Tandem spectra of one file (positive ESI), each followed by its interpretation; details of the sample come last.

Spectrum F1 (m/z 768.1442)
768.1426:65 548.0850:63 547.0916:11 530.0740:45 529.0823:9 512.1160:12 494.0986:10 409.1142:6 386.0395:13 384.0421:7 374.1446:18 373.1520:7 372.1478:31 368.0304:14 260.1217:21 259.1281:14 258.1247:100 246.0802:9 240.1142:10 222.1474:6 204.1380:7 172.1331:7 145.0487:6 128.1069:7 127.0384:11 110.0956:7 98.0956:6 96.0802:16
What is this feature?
By mass alone: 145.0487 C6H9O4+, 128.1069 C7H14NO+, 127.0384 C6H7O3+, 110.0956 C7H12N+, 98.0956 C6H12N+, 96.0802 C6H10N+. No confident formula. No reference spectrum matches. Observed at 377 s.

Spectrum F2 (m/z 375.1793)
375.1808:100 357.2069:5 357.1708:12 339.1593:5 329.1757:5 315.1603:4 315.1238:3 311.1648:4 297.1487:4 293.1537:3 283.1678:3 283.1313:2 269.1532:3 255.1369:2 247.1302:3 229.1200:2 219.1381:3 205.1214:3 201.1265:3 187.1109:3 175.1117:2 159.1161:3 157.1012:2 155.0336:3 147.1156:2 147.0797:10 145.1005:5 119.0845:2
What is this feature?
Neutral losses: C6H10O4 to 229.1200. By mass alone: 159.1161 C12H15+, 155.0336 C7H7O4+, 145.1005 C11H13+, 119.0845 C9H11+. No confident formula. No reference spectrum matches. Observed at 386 s.

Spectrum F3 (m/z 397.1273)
385.0025:5 384.0005:7 379.2261:9 379.1900:8 351.1976:4 351.1565:5 337.1810:5 323.1645:5 297.1490:4 277.1076:4 239.0894:6[C12H15O5+] 171.1166:7[C13H15+] 161.0962:6[C11H13O+] 151.0750:5[C9H11O2+] 121.0279:100[C7H5O2+]
Annotation?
Tentative composition C22H21O7+. Estimated probability 0.58. Observed at 398 s.

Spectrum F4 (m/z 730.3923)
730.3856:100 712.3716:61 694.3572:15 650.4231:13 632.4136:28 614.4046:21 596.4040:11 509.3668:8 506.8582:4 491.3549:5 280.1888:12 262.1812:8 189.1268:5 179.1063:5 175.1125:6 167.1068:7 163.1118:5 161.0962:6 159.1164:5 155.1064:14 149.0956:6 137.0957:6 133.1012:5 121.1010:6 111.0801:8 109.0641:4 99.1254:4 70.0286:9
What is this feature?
Neutral losses: HPO3 to 650.4231, H3PO4 to 632.4136. By mass alone: 159.1164 C12H15+, 155.1064 C9H15O2+, 149.0956 C10H13O+, 137.0957 C9H13O+, 121.1010 C9H13+, 111.0801 C7H11O+, 109.0641 C7H9O+, 70.0286 C3H4NO+. No confident formula. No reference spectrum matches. Observed at 400 s.

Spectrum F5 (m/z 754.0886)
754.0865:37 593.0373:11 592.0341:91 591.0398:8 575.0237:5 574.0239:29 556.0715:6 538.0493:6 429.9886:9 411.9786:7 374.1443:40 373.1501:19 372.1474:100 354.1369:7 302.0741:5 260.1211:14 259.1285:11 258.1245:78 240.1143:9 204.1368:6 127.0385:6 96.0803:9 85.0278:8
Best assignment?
Neutral losses: C6H10O5 to 592.0341, C6H12O6 to 574.0239. By mass alone: 127.0385 C6H7O3+, 96.0803 C6H10N+, 85.0278 C4H5O2+. No confident formula. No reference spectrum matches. Observed at 383 s.

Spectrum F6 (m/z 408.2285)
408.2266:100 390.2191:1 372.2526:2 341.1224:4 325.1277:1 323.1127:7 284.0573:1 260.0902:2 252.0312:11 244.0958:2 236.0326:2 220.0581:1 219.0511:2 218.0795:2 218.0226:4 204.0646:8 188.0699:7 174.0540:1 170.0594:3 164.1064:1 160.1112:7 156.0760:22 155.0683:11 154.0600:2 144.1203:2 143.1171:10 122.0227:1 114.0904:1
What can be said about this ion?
By mass alone: 160.1112 C11H14N+, 156.0760 C6H10N3O2+, 154.0600 C6H8N3O2+, 143.1171 C7H15N2O+, 122.0227 C6H4NO2+. No confident formula. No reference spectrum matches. Observed at 381 s.

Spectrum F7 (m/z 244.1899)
229.1005:21 226.1791:100[C13H24NO2+] 220.0296:11 216.1001:17 201.0900:12 181.1578:7[C12H21O+] 180.1744:12[C12H22N+] 173.0950:14 163.1473:10[C12H19+]
Which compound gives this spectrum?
[M+H]+ of C13H25NO3; probably N-Undecanoylglycine, CCCCCCCCCCC(=O)NCC(=O)O or a near isomer. Estimated probability 0.84. Observed at 394 s.
Ranked candidates for C13H25NO3 [M+H]+: N-Undecanoylglycine, CCCCCCCCCCC(=O)NCC(=O)O 0.84 | none of these 0.16

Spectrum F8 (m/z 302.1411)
302.1420:100[C14H24NO4S+ (precursor)] 293.2057:5 290.0139:10 287.0497:37 285.1317:4 284.2014:4 284.1712:8 284.1290:10 282.0105:6 274.1453:6[C13H24NO3S+] 270.1151:4[C13H20NO3S+] 256.1741:4 256.1390:6 243.1580:13[C13H23O4+] 242.1226:7 242.0858:4 177.1266:93[C12H17O+] 159.1165:14[C12H15+] 149.1317:31[C11H17+] 135.1161:39[C10H15+] 135.0800:5[C9H11O+] 133.1008:7[C10H13+] 126.0213:46[C2H8NO3S+] 107.0852:5[C8H11+] 99.0436:4[C5H7O2+] 95.0855:5[C7H11+] 93.0696:6[C7H9+] 85.0279:22[C4H5O2+]
Best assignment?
C14H24NO4S+; most likely C14H23NO4S as [M+H]+. No structure assigned. Estimated probability 0.82. Observed at 385 s.

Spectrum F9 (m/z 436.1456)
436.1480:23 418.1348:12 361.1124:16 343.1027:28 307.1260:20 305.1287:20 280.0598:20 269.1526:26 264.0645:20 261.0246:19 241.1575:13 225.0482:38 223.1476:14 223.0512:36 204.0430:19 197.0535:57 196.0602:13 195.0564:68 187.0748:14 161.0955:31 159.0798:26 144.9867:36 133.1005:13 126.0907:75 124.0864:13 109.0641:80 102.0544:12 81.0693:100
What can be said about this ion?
Neutral losses: H2O to 418.1348, C2H5NO2 to 361.1124. By mass alone: 133.1005 C10H13+, 126.0907 C7H12NO+, 124.0864 C6H10N3+, 109.0641 C7H9O+, 102.0544 C4H8NO2+, 81.0693 C6H9+. No confident formula. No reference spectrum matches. Observed at 402 s.

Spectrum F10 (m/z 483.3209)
483.3198:100[C29H43N2O4+ (precursor)] 467.3167:1 466.3129:4 465.3094:6[C29H41N2O3+] 456.3276:1 163.1111:1[C11H15O+] 134.0958:1[C9H12N+] 53.9252:1
Identity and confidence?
Tentative composition C29H43N2O4+. Estimated probability 0.61. Observed at 389 s.

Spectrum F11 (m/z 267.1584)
267.1578:100[C15H23O4+ (precursor)] 261.0335:9 249.1465:86[C15H21O3+] 249.1263:11 247.0175:8 243.0214:6 239.1422:21 239.1023:13 235.1318:21[C14H19O3+] 235.0950:9 233.0372:13 231.1363:8[C15H19O2+] 225.1631:6 225.1262:18 225.0899:11 221.1327:15 211.1471:6 211.0956:58[C11H15O4+] 209.1166:7[C12H17O3+] 209.0384:7 207.1362:15[C13H19O2+] 207.1167:9 207.1014:13[C12H15O3+] 193.0852:64[C11H13O3+] 189.1270:28[C13H17O+] 165.0900:8[C10H13O2+] 151.0747:59[C9H11O2+] 149.0948:6[C10H13O+]
Annotation?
C15H23O4+; most likely C15H22O4 as [M+H]+. No structure assigned. Estimated probability 0.74. Observed at 372 s.

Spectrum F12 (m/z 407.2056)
407.2053:100[C22H31O7+ (precursor)] 389.2013:3 375.1432:2 347.1513:1 285.1211:2 269.1519:2[C18H21O2+] 265.1419:2[C15H21O4+] 205.1224:4 201.1271:2[C14H17O+] 191.0690:2[C11H11O3+] 189.1272:1[C13H17O+] 187.1101:2[C13H15O+] 175.1105:2[C12H15O+] 165.0904:1[C10H13O2+] 163.1108:2[C11H15O+] 163.0741:2[C10H11O2+] 161.1318:1[C12H17+] 161.0949:2[C11H13O+] 159.1160:2[C12H15+] 147.0795:2[C10H11O+] 145.1000:2[C11H13+] 145.0639:2[C10H9O+] 143.0848:1[C11H11+] 137.0949:2[C9H13O+] 135.0794:1[C9H11O+] 125.0587:1[C7H9O2+] 123.0794:3[C8H11O+] 105.0693:2[C8H9+]
What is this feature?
C22H31O7+; most likely C22H30O7 as [M+H]+. No structure assigned. Estimated probability 0.87. Observed at 401 s.

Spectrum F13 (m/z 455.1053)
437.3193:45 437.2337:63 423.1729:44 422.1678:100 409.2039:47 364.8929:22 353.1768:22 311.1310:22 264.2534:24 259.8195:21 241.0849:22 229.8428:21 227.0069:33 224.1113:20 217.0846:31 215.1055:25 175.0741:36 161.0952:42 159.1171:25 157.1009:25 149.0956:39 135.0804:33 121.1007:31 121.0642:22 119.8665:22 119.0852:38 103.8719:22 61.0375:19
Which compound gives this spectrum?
By mass alone: 157.1009 C12H13+, 149.0956 C10H13O+, 121.1007 C9H13+, 121.0642 C8H9O+, 119.0852 C9H11+. No confident formula. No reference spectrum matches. Observed at 388 s.

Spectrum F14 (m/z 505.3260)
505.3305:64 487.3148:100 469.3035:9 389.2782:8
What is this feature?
Neutral losses: H2O to 487.3148. Candidate ion formulas, none certain: C24H51NaO7P+, score 0.14. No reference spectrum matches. Observed at 388 s.

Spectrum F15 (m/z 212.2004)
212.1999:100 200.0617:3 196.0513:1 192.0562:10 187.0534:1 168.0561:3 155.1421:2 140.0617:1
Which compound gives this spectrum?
Tentative composition C13H26NO+. The call may need more than this one scan. Observed at 386 s.

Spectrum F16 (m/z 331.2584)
316.0565:6 199.1878:13 198.1845:100[C12H24NO+]
What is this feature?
Tentatively CCCCCCCCCC(=O)NCCN(CCO)CCC(=O)O or a related isomer (C17H34N2O4, [M+H]+). Estimated probability 0.51. Observed at 399 s.
Ranked candidates for C17H34N2O4 [M+H]+: CCCCCCCCCC(=O)NCCN(CCO)CCC(=O)O 0.37 | none of these 0.63

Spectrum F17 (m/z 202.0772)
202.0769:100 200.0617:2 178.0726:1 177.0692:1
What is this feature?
Likely calcium adduct ion: CaC10H14N2+. Estimated probability 0.77. Observed at 389 s.

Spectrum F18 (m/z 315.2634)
212.2001:100[C13H26NO+ (piece *CCCNC(=O)CCCCCCCCC)]
Identity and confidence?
Likely 2-[3-(decanoylamino)propyl-dimethylazaniumyl]acetate, CCCCCCCCCC(=O)NCCC[N+](C)(C)CC(=O)[O-] (C17H34N2O3, [M+H]+). Estimated probability 0.72. Observed at 384 s.
Ranked candidates for C17H34N2O3 [M+H]+: 2-[3-(decanoylamino)propyl-dimethylazaniumyl]acetate, CCCCCCCCCC(=O)NCCC[N+](C)(C)CC(=O)[O-] 0.72 | none of these 0.28

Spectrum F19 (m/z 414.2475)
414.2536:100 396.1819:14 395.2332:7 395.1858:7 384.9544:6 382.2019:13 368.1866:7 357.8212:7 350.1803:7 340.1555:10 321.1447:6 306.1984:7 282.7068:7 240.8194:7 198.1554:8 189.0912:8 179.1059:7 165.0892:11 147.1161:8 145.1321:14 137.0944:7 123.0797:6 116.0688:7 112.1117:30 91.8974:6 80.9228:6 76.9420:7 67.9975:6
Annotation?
Tentative composition C21H36NO7+. A better scan would help confirm this. Observed at 379 s.

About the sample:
Source given for the study: environmental samples
Mass spectrometer: LTQ Orbitrap Elite
Preparation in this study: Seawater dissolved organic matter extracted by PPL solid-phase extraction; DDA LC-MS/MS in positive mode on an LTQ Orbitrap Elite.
This injection: setting: coastal pier, diel sampling; extract: PPL solid-phase extraction; material: seawater dissolved organic matter; method: positive mode DDA LC-MS/MS, LTQ Orbitrap Elite
Title: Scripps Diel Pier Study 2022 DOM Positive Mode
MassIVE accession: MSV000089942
